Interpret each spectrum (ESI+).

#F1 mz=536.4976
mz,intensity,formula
282.277,12,C18H36NO+
281.271,3,
280.259,12,
264.263,10,
263.251,20,
262.251,100,C18H32N+
250.253,13,
184.888,3,
Annotation: C34H66NO3+; most likely C34H65NO3 as [M+H]+. No structure assigned. A better scan would help confirm this. Confidence 0.85. Elutes at 554 s.

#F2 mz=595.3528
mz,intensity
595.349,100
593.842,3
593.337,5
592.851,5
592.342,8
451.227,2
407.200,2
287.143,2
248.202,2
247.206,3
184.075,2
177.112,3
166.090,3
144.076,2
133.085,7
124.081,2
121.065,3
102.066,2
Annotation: By mass alone: 133.085 C6H13O3+. Commonly read as 133.085 (polyethylene glycol unit), though other structures fit. Elutes at 395 s.

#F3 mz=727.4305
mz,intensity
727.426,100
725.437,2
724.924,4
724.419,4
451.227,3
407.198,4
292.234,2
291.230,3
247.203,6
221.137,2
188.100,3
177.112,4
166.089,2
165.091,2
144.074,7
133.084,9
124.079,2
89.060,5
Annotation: By mass alone: 89.060 C4H9O2+. Commonly read as 89.060 (polyethylene glycol unit), though other structures fit. Elutes at 392 s.

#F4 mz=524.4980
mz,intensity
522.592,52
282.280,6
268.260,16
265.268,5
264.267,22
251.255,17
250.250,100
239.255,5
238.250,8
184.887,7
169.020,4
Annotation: Ion formula probably C33H66NO3+. A better scan would help confirm this. Some main peaks are unassigned, so the spectrum may be mixed. Elutes at 561 s.

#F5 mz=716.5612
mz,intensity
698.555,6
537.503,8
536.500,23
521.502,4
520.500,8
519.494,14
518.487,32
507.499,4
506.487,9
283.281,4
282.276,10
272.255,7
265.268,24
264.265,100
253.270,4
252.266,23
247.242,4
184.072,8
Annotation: The ion is C40H78NO9+. A better scan would help confirm this. Some main peaks are unassigned, so the spectrum may be mixed. Elutes at 520 s.

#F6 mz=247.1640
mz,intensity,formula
165.114,7,
148.087,33,C8H10N3+ (loss of C4H9N3)
125.090,9,
124.086,100,
107.060,13,C6H7N2+
83.061,5,
80.949,7,
Annotation: Ion formula probably C12H19N6+. Confidence 0.74. Elutes at 636 s.

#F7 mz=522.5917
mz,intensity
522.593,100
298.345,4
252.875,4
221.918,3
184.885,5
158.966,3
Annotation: Ion formula probably C36H76N+. Elutes at 728 s.

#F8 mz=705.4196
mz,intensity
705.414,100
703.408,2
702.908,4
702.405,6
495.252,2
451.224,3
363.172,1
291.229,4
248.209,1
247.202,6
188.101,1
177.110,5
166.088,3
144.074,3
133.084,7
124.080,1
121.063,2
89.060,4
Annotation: By mass alone: 89.060 C4H9O2+. Commonly read as 89.060 (polyethylene glycol unit), though other structures fit. Elutes at 392 s.

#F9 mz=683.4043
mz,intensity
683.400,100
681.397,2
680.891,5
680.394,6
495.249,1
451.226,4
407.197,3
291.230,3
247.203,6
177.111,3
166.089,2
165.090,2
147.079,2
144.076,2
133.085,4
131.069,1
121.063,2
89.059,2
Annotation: By mass alone: 165.090 C10H13O2+, 133.085 C6H13O3+, 131.069 C6H11O3+, 89.059 C4H9O2+. Commonly read as 133.085 (polyethylene glycol unit), 89.059 (polyethylene glycol unit), though other structures fit. Elutes at 393 s.

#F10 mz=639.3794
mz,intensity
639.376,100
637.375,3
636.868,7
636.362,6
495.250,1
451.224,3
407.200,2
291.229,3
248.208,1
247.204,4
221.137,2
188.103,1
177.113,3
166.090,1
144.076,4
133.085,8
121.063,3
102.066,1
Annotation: By mass alone: 133.085 C6H13O3+. Commonly read as 133.085 (polyethylene glycol unit), though other structures fit. Elutes at 394 s.

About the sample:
Sample origin: Homo sapiens
Mass spectrometer: impact
Study design: Metabolomics of intestinal biopsies from people with inflammatory bowel disease (IBD), sampled at several time points. Runs include blanks, solvent tests, standard mixes and a pooled QC alongside the biopsy samples.
Clinical group: inflammatory bowel disease
Material: intestinal biopsy
